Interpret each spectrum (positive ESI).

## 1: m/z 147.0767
[147.0767, 6](C5H11N2O3+ precursor) [131.0900, 2] [131.0536, 5] [130.9668, 7] [130.0867, 36] [130.0503, 91](C5H8NO3+ (NH3 lost)) [125.9612, 2] [107.9506, 4] [107.0493, 7] [103.0544, 13] [102.0551, 6](C4H8NO2+ (CH3NO lost)) [101.0711, 6](C4H9N2O+ (CH2O2 lost)) [101.0421, 2] [100.0758, 2] [98.0601, 2] [89.9399, 3] [87.0264, 3] [85.0843, 4] [85.0479, 4] [84.0809, 83] [84.0445, 100](C4H6NO+ (CH5NO2 lost)) [82.0653, 3] [81.0337, 3] [79.0545, 5] [65.0059, 2] [61.0111, 4] [56.0500, 2] [55.0548, 4](C4H7+ (CH4N2O3 lost))
[M+H]+ of C5H10N2O3, probably Glutamine, NC(=O)CCC(N)C(=O)O. It comes off at 0.5 min.
Possible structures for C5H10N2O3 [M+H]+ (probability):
  Glutamine, NC(=O)CCC(N)C(=O)O (87%)
  none of these (13%)

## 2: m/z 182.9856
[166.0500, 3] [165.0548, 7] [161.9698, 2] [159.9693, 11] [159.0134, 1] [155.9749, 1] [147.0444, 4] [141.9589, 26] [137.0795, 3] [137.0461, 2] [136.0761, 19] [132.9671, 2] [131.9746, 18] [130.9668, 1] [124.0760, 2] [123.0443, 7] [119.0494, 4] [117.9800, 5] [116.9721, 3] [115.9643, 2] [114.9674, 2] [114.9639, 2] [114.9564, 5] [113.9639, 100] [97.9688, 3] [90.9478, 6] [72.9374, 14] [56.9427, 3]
Probably not a sample metabolite as such: iron adduct ion, FeC5H7N2O2+. It comes off at 0.5 min.

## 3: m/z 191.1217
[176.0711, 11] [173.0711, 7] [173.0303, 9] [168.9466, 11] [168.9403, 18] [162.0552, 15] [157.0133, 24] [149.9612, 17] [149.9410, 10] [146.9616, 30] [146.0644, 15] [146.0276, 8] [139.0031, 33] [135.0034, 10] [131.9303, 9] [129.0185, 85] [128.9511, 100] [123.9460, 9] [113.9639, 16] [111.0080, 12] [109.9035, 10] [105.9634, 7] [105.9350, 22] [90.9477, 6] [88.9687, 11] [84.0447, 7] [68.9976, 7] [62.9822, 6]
Mass differences fit C2H7N to 146.0644. It comes off at 0.5 min.

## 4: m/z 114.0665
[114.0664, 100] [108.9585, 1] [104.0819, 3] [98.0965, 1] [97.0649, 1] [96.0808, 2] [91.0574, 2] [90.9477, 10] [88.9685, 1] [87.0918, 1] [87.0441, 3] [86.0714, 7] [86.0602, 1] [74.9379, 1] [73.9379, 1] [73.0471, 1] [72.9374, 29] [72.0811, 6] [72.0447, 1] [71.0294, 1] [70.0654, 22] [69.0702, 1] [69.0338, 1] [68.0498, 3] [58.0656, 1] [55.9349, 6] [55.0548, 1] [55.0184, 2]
Best ion formula, uncertain: C4H8N3O+. It comes off at 0.4 min.

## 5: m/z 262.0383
[262.0378, 11](C9H12NO6S+ precursor) [218.0940, 13] [217.0360, 9] [216.9924, 6] [216.1233, 5] [216.0326, 89](C8H10NO4S+ (CH2O2 lost)) [182.0814, 6](C9H12NO3+ (SO3 lost)) [172.0970, 4] [165.0548, 11](C9H9O3+ (H3NO3S lost)) [164.9207, 10] [147.0444, 6] [145.0499, 5](C6H9O4+) [144.1025, 4] [141.9935, 8] [137.0794, 6] [136.0761, 100](C8H10NO+) [135.0029, 4] [123.0444, 4] [119.0493, 7](C8H7O+) [114.0663, 5] [112.0758, 6](C6H10NO+) [103.0390, 4] [91.0543, 5](C7H7+) [86.0964, 5] [85.0285, 33](C4H5O2+) [82.9450, 9] [80.9480, 18] [60.0812, 6]
Tentatively tyrosine O-sulfate, NC(Cc1ccc(OS(=O)(=O)O)cc1)C(=O)O (C9H11NO6S, [M+H]+). Likely class: Carboxylic acids and derivatives. It comes off at 0.4 min.
Possible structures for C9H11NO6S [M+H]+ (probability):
  tyrosine O-sulfate, NC(Cc1ccc(OS(=O)(=O)O)cc1)C(=O)O (66%)
  N-sulfotyrosine, O=C(O)C(Cc1ccc(O)cc1)NS(=O)(=O)O (7%)
  none of these (27%)

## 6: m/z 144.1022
[144.1022, 100](C7H14NO2+ precursor) [128.9510, 3] [127.0393, 7] [126.0553, 2] [122.0195, 6] [121.9663, 2] [116.9721, 4] [114.1154, 7] [101.0421, 3] [100.1122, 15](C6H14N+ (CO2 lost)) [99.0441, 25](C5H7O2+ (C2H7N lost)) [98.0965, 4](C6H12N+ (CH2O2 lost)) [98.0602, 22](C5H8NO+ (C2H6O lost)) [87.0264, 4] [86.0601, 4](C4H8NO+ (C3H6O lost)) [85.0286, 14](C4H5O2+ (C3H9N lost)) [84.9598, 13] [84.0809, 2](C5H10N+ (C2H4O2 lost)) [82.0653, 4](C5H8N+ (C2H6O2 lost)) [81.0337, 4](C5H5O+ (C2H9NO lost)) [73.0109, 3] [72.0811, 3](C4H10N+ (C3H4O2 lost)) [71.0495, 6](C4H7O+ (C3H7NO lost)) [70.0655, 3](C4H8N+ (C3H6O2 lost)) [61.0111, 3] [60.0449, 2](C2H6NO+ (C5H8O lost)) [57.0340, 2](C3H5O+ (C4H9NO lost)) [55.0548, 5](C4H7+ (C3H7NO2 lost))
Best ion formula, uncertain: C7H14NO2+. It comes off at 0.4 min.

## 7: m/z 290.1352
[246.0720, 7](C8H12N3O6+ (C3H8 lost)) [245.0957, 28] [226.1189, 14](C10H16N3O3+ (CH2O2 + H2O lost)) [220.9045, 7] [191.9719, 7] [182.1012, 9] [181.0974, 100](C9H13N2O2+) [175.1081, 7](C7H15N2O3+) [174.0140, 21](C4H4N3O5+) [173.0559, 10](C6H9N2O4+) [164.9207, 22] [162.0501, 43] [161.9611, 10] [159.0276, 12](C4H5N3O4+•) [149.9612, 9] [145.9665, 19] [145.0611, 13](C5H9N2O3+) [129.0550, 11](C6H9O3+) [118.0863, 18](C5H12NO2+) [116.0706, 7](C5H10NO2+) [114.0664, 22](C4H8N3O+) [111.0442, 10](C6H7O2+) [90.9478, 18] [85.0286, 35](C4H5O2+) [80.9481, 15] [72.9374, 10] [72.0811, 22](C4H10N+) [70.0290, 15](C3H4NO+)
C11H20N3O6+; most likely C11H19N3O6 as [M+H]+. No structure assigned. This scan alone may not settle the call. It comes off at 0.5 min.
Possible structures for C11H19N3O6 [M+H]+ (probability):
  Asp-Gly-Val, CC(C)C(NC(=O)CNC(=O)C(N)CC(=O)O)C(=O)O (11%)
  CC(C)C(NC(=O)CNC(=O)CC(N)C(=O)O)C(=O)O (in silico) (3%)
  none of these (86%)

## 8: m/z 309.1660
[309.1658, 9](C12H25N2O7+ precursor) [293.1116, 14] [292.1181, 76] [273.1448, 8](C12H21N2O5+ (2 H2O lost)) [265.1265, 9] [264.1232, 61] [247.1077, 25] [246.1127, 18] [244.0972, 9] [225.1237, 11](C11H17N2O3+ (CH8O4 lost)) [182.0816, 31](C9H12NO3+) [178.0866, 31](C10H12NO2+) [166.0864, 58](C9H12NO2+) [165.0547, 15](C9H9O3+) [162.0915, 8](C10H12NO+) [161.0683, 8] [144.0810, 11](C10H10N+) [143.0581, 18] [136.0762, 36](C8H10NO+) [132.0812, 83](C9H10N+) [128.0709, 18](C6H10NO2+) [127.0393, 24](C6H7O3+) [120.0811, 100](C8H10N+) [97.0286, 25](C5H5O2+) [85.0286, 10](C4H5O2+) [84.0809, 18](C5H10N+) [84.0446, 19](C4H6NO+) [69.0339, 12](C4H5O+)
C12H25N2O7+; most likely C12H24N2O7 as [M+H]+. No structure assigned. This scan alone may not settle the call. It comes off at 0.5 min.
Possible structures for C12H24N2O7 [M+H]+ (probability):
  fructosyl-lysine, NC(CCCCNCC(=O)C(O)C(O)C(O)CO)C(=O)O (30%)
  NC(CCCCNCC1(O)OCC(O)C(O)C1O)C(=O)O (7%)
  NCCCCC(NCC(=O)C(O)C(O)C(O)CO)C(=O)O (4%)
  e-Fructoselysine, NC(CCCCNCC1(O)OC(CO)C(O)C1O)C(=O)O (4%)
  NCCCCC(NCC1(O)OC(CO)C(O)C1O)C(=O)O (3%)
  none of these (52%)

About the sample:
Species: Homo sapiens
Instrument: Q Exactive
Study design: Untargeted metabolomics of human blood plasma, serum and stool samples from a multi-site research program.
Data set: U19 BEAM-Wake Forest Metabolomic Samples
